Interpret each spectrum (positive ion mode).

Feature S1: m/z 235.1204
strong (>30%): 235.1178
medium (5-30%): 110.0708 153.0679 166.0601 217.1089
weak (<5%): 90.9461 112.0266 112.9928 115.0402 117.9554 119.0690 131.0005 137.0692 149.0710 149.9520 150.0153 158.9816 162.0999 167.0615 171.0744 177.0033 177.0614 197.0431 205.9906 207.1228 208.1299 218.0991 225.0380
[M+H]+ of C11H14N4O2; best candidate, uncertain: Cyclo(his-pro), O=C1C(Cc2cnc[nH]2)N=C(O)C2CCCN12. tR 0.3 min.

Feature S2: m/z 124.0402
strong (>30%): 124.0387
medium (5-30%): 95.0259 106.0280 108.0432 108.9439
Likely formula C6H5NO2 ([M+H]+, ion C6H6NO2+). tR 0.3 min.

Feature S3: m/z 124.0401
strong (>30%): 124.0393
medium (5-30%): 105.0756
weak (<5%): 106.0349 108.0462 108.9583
Ion formula C6H6NO2+; adduct and structure open. A better scan would help confirm this. tR 0.4 min.

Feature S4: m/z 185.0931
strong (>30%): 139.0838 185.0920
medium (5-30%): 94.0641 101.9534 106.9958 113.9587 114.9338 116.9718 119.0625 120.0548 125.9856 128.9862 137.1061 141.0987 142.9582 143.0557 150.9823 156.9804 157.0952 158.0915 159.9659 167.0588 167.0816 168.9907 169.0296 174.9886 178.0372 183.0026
Ion formula probably C8H13N2O3+. Much of the strong signal is not assigned to this ion. tR 0.4 min.

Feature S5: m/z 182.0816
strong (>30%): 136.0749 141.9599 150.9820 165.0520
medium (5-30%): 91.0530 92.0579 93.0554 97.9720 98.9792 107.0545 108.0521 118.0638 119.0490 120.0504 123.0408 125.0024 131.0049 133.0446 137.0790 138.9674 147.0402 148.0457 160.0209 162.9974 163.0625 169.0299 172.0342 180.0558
Likely formula C9H11NO3 ([M+H]+, ion C9H12NO3+). Much of the strong signal is not assigned to this ion. tR 0.4 min.

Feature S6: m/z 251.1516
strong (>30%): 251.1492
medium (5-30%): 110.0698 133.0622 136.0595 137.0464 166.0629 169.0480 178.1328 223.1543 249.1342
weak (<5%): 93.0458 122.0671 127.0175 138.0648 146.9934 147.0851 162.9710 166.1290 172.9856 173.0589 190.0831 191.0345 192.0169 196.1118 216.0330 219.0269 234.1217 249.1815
Ion formula probably C12H19N4O2+. A better scan would help confirm this. tR 0.5 min.

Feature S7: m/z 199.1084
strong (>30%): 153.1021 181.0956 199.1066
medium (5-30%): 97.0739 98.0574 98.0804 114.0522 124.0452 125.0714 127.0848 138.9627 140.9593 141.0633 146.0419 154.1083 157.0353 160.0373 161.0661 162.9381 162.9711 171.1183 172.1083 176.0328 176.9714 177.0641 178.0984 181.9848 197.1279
Ion formula probably C9H15N2O3+. Much of the strong signal is not assigned to this ion. tR 0.6 min.

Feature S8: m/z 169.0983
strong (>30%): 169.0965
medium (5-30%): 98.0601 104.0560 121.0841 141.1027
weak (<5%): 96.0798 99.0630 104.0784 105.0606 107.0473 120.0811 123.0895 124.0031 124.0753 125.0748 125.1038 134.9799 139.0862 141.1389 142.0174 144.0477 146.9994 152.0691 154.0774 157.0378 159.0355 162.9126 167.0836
Ion formula probably C8H13N2O2+. tR 0.6 min.
Structure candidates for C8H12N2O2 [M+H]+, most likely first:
Cyclo(-Ala-Pro), CC1N=C(O)C2CCCN2C1=O: 0.12
CC1C(=O)NC2(C)CCC(=O)N12: 0.03
not listed: 0.85

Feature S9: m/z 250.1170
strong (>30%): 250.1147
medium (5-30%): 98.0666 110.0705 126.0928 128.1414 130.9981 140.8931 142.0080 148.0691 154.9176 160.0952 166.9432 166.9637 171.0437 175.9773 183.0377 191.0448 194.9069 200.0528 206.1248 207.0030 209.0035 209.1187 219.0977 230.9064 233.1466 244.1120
Ion formula probably C10H17N3NaO3+. This ion alone may not settle the call. tR 0.8 min.

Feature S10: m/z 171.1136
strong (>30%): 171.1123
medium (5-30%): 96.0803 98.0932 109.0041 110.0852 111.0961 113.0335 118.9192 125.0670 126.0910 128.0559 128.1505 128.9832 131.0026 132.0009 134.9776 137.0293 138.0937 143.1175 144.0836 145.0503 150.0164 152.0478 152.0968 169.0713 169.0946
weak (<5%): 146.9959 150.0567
Likely formula C8H14N2O2 ([M+H]+, ion C8H15N2O2+). tR 1.0 min.

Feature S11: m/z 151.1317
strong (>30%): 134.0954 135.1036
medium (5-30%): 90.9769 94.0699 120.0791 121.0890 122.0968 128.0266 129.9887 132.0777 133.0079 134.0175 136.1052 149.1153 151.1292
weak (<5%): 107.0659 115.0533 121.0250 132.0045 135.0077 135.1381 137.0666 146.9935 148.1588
Low-mass fragments fit 149.1153 C7H17O3+. tR 1.0 min.

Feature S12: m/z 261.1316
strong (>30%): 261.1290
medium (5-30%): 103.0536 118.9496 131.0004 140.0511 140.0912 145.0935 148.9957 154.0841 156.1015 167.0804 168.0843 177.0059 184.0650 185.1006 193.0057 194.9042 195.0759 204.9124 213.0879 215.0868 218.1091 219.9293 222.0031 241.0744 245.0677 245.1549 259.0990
Neutral losses: C2H6O to 215.0868. Low-mass fragments fit 140.0912 C5H10N5+. tR 1.1 min.

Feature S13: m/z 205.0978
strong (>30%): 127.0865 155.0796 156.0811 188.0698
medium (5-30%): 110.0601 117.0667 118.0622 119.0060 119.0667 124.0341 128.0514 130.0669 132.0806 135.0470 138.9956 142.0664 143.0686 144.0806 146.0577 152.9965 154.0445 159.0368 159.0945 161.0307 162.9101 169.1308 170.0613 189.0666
[M+H]+ of C11H12N2O2; a weak lead is Tryptophan, NC(Cc1c[nH]c2ccccc12)C(=O)O or something close to it. tR 1.2 min.

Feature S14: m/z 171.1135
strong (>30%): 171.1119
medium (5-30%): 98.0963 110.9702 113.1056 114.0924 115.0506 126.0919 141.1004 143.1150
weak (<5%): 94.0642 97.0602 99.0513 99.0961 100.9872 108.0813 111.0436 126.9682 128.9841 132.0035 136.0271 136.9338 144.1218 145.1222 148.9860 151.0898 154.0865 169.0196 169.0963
Peaks explained: 141.1004 C7H13N2O+, 126.0919 C7H12NO+, 115.0506 C4H7N2O2+, 114.0924 C6H12NO+. Likely formula C8H14N2O2 ([M+H]+, ion C8H15N2O2+). tR 1.3 min.

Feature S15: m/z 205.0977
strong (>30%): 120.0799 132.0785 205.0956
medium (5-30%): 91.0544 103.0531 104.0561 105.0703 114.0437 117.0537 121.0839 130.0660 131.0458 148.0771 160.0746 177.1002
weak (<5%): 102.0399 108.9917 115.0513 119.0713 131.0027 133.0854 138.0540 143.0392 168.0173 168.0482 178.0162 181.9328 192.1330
[M+H]+ of C11H12N2O2; a weak lead is O=C1CNC(=O)C(Cc2ccccc2)N1 or something close to it. Likely class: Carboxylic acids and derivatives. tR 1.7 min.
Structure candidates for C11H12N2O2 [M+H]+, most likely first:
O=C1CNC(=O)C(Cc2ccccc2)N1: 0.54
not listed: 0.46

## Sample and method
Source given for the study: mixed oral bacterial isolates
Instrument: maXis
Preparation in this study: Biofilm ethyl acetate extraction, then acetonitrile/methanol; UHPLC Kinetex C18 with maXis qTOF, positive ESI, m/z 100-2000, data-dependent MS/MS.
This injection: material: biofilm extract
Project: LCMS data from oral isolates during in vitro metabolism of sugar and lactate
